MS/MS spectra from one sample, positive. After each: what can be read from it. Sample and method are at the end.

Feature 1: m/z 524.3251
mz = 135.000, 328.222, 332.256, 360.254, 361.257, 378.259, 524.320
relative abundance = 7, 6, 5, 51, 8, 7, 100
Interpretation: Tentative composition C28H46NO8+. A better scan would help confirm this. Elutes at 4.9 min.

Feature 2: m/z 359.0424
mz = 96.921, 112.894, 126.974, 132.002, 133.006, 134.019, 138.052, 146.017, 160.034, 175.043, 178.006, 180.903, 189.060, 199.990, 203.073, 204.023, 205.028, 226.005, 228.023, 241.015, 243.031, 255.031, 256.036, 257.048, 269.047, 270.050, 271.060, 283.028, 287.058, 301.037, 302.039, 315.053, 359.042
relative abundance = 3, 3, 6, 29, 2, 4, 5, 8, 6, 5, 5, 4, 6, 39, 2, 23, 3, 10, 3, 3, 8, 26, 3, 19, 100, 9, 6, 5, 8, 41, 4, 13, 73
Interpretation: Ranked ion formulas (unconfirmed): C15H11N4O5S+, score 0.33. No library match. Elutes at 0.2 min.

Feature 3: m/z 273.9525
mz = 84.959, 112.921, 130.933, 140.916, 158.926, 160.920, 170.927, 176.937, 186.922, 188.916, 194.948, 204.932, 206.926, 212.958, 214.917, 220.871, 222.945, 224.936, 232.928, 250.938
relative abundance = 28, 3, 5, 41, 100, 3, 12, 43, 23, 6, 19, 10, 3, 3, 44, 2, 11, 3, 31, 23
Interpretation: Likely inorganic or metal-containing ion. Elutes at 0.2 min.

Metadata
Source: Homo sapiens
Instrument: maXis
Preparation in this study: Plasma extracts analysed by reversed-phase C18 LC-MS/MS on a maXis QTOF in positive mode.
Method: C18 reversed phase, positive mode, maXis QTOF
Material: blood plasma
Title: ONR - Human-Plasma - QTOF
Keywords: human, plasma
